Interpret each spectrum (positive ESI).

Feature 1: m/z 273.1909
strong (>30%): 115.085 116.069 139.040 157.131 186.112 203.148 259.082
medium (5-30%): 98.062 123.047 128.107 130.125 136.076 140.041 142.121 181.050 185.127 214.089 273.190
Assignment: By mass alone: 116.069 C5H10NO2+, 115.085 C5H11N2O+, 98.062 C5H8NO+. Retention time: 41 s.

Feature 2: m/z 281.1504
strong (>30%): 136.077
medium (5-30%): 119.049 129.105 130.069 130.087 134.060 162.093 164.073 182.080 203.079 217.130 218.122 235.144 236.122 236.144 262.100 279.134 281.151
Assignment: Precursor loses CH2O2 to 235.144. Ion C14H21N2O4+, likely [M+H]+ of C14H20N2O4; structure open. A better scan would help confirm this. Retention time: 43 s.
Candidates for C14H20N2O4 [M+H]+, with the chance of each: Tyrosyl-Valine, CC(C)C(NC(=O)C(N)Cc1ccc(O)cc1)C(=O)O, p=0.05 | CCCC(NC(=O)C(N)Cc1ccc(O)cc1)C(=O)O (in silico), p=0.03 | CC(N)C(C)C(=O)NC(Cc1ccc(O)cc1)C(=O)O, p=0.03 | not listed, p=0.89

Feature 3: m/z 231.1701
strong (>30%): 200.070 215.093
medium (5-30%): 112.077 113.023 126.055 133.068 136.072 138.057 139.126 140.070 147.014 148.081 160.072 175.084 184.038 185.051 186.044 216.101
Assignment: Best ion formula, uncertain: C11H23N2O3+. A better scan would help confirm this. Some main peaks are unassigned, so the spectrum may be mixed. Retention time: 44 s.

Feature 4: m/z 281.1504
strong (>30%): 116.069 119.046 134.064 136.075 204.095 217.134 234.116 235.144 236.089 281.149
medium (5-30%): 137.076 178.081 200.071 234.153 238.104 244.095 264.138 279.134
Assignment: Precursor loses CH2O2 to 235.144, CH2O2 + H2O to 217.134. The ion is C14H21N2O4+. A better scan would help confirm this. Retention time: 47 s.

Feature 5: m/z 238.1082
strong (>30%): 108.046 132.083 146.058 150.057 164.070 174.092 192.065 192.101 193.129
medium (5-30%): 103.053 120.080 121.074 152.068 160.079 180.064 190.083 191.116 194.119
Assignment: Precursor loses CO2 to 194.119, CH2O2 to 192.101, C2H6O to 192.065, CH2O2 + H2O to 174.092. Ion C12H16NO4+, likely [M+H]+ of C12H15NO4; structure open. Retention time: 48 s.

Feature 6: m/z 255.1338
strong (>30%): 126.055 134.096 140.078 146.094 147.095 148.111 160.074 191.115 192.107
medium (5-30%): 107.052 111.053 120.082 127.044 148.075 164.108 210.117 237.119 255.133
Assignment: Best ion formula, uncertain: C12H19N2O4+. Retention time: 49 s.

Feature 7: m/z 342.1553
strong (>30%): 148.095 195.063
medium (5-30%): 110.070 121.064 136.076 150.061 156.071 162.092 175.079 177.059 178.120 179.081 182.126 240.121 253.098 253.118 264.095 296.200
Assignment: Precursor loses C6H12O6 to 162.092. By mass alone: 148.095 C6H14NO3+. Retention time: 49 s.

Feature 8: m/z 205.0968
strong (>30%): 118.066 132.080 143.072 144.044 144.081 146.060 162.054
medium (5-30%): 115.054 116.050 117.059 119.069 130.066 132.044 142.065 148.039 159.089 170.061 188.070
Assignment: Precursor loses NH3 to 188.070, H2O + NH3 to 170.061, C2H5NO2 to 130.066. Fragment formulas: 162.054 C9H8NO2+, 146.060 C9H8NO+, 144.081 C10H10N+, 144.044 C9H6NO+, 132.080 C9H10N+, 118.066 C8H8N+. Tentatively Tryptophan, NC(Cc1c[nH]c2ccccc12)C(=O)O (C11H12N2O2, [M+H]+). Retention time: 53 s.
Candidates for C11H12N2O2 [M+H]+, with the chance of each: Tryptophan, NC(Cc1c[nH]c2ccccc12)C(=O)O, p=0.65 | not listed, p=0.35

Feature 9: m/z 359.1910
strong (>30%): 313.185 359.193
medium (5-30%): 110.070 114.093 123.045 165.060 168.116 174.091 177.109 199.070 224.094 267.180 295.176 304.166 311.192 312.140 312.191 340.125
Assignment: Precursor loses CH2O2 to 313.185, CH2O2 + H2O to 295.176. By mass alone: 114.093 C6H12NO+. Formula candidates: C15H27N4O6+ (score 0.10, explains 82%). Retention time: 54 s.

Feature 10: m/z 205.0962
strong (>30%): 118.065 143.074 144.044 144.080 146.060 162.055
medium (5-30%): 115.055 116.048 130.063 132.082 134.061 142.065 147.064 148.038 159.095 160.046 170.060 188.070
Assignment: Precursor loses NH3 to 188.070, H2O + NH3 to 170.060, C2H5NO2 to 130.063. Tentatively Tryptophan, NC(Cc1c[nH]c2ccccc12)C(=O)O (C11H12N2O2, [M+H]+). Retention time: 56 s.
Candidates for C11H12N2O2 [M+H]+, with the chance of each: Tryptophan, NC(Cc1c[nH]c2ccccc12)C(=O)O, p=0.65 | not listed, p=0.35

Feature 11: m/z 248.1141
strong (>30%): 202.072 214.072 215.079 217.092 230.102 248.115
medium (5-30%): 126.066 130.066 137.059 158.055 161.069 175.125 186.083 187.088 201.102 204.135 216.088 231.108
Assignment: Precursor loses H2O to 230.102, CH4O to 216.088, C2H6O to 202.072. Retention time: 60 s.

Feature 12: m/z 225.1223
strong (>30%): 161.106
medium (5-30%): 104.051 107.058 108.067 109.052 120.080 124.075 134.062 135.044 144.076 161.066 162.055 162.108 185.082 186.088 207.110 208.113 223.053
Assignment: Precursor loses CH2O2 + H2O to 161.106. Assigned ions: 162.055 C9H8NO2+, 161.106 C10H13N2+, 135.044 C8H7O2+, 120.080 C8H10N+. Best ion formula, uncertain: C11H17N2O3+. Retention time: 63 s.

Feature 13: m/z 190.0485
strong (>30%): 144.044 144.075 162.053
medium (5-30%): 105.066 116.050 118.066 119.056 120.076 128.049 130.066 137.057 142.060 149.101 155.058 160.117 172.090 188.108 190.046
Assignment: Precursor loses CO to 162.053, CH2O2 to 144.044, C2H2O3 to 116.050. Main product ions: 162.053 C9H8NO2+, 144.044 C9H6NO+. Best ion formula, uncertain: C10H8NO3+. Retention time: 82 s.
Candidates for C10H7NO3 [M+H]+, with the chance of each: Kynurenic acid, O=C(O)c1cc(=O)c2ccccc2[nH]1, p=0.07 | 8-hydroxy-2-quinolinecarboxylic acid, O=C(O)c1ccc2cccc(O)c2n1, p=0.05 | 3-Indoleglyoxylic acid, O=C(O)C(=O)c1c[nH]c2ccccc12, p=0.04 | 3-Hydroxyquinoline-2-carboxylic acid, O=C(O)c1nc2ccccc2cc1O, p=0.03 | not listed, p=0.81

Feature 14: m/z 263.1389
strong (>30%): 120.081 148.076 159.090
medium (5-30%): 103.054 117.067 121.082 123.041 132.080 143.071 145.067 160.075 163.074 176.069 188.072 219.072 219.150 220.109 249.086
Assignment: Precursor loses CO2 to 219.150. Formula candidates: C14H19N2O3+ (score 0.46, explains 72%). Retention time: 83 s.

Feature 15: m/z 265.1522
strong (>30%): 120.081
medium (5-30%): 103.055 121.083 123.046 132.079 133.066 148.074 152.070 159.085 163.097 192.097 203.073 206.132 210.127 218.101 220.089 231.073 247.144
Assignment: Ion C14H21N2O3+, likely [M+H]+ of C14H20N2O3; structure open. A better scan would help confirm this. Retention time: 85 s.

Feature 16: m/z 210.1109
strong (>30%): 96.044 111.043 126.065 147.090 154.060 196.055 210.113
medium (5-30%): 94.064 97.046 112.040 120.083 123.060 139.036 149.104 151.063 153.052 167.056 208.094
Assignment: Best ion formula, uncertain: C11H16NO3+. A better scan would help confirm this. Some main peaks are unassigned, so the spectrum may be mixed. Retention time: 90 s.

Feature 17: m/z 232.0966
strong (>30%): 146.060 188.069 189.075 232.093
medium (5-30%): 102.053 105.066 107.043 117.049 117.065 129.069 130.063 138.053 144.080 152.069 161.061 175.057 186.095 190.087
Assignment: Precursor loses C2H2O to 190.087. By mass alone: 102.053 C4H8NO2+. Retention time: 95 s.

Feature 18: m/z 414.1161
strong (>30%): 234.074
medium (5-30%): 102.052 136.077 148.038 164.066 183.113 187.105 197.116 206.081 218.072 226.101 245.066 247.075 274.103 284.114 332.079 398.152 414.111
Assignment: Unknown. Retention time: 100 s.

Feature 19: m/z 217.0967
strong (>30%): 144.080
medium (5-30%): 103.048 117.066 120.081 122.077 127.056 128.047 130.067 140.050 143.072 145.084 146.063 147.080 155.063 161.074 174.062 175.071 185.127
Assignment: Fragments: 144.080 C10H10N+, 130.067 C9H8N+, 127.056 C10H7+, 120.081 C8H10N+, 117.066 C4H9N2O2+, 103.048 C3H7N2O2+. Best ion formula, uncertain: C12H13N2O2+. Class: Indoles and derivatives. Retention time: 102 s.

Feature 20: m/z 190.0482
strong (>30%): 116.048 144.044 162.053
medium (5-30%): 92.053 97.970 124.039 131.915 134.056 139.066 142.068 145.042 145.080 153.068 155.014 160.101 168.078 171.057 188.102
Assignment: Precursor loses CO to 162.053, CH2O2 to 144.044, C2H2O3 to 116.048. Best ion formula, uncertain: C10H8NO3+. Retention time: 105 s.

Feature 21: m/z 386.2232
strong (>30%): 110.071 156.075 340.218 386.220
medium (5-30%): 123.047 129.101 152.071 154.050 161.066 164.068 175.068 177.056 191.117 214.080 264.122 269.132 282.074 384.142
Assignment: Precursor loses CH2O2 to 340.218. Retention time: 108 s.

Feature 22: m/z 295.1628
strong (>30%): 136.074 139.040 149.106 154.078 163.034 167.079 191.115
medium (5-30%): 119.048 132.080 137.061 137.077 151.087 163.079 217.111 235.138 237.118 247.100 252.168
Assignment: Precursor loses C6H10O4 to 149.106. Best ion formula, uncertain: C15H23N2O4+. A better scan would help confirm this. Retention time: 124 s.

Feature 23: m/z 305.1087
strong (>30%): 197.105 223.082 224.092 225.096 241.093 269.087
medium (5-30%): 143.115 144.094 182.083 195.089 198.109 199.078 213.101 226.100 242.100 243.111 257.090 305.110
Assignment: Precursor loses 2 H2O to 269.087, CH2O2 + H2O to 241.093. Retention time: 147 s.

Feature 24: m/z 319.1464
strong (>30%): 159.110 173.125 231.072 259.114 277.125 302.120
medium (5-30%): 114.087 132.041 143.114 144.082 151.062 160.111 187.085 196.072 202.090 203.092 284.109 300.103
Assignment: Precursor loses NH3 to 302.120, H2O + NH3 to 284.109. Formula candidates: C17H23N2O2S+ (score 0.59, explains 76%). If right, neutral C17H22N2O2S, [M+H]+. Retention time: 148 s.

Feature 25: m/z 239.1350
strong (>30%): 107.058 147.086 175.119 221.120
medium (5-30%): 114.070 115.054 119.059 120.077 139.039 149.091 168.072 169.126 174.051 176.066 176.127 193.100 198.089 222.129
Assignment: Precursor loses CH2O2 + H2O to 175.119. By mass alone: 149.091 C5H13N2O3+. Retention time: 152 s.

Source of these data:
Organism: Homo sapiens
Mass spectrometer: maXis
Study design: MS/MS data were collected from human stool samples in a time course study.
Material: stool
Method: maXis instrument, MS/MS
Title: Human Stool Study from Human Stool
MassIVE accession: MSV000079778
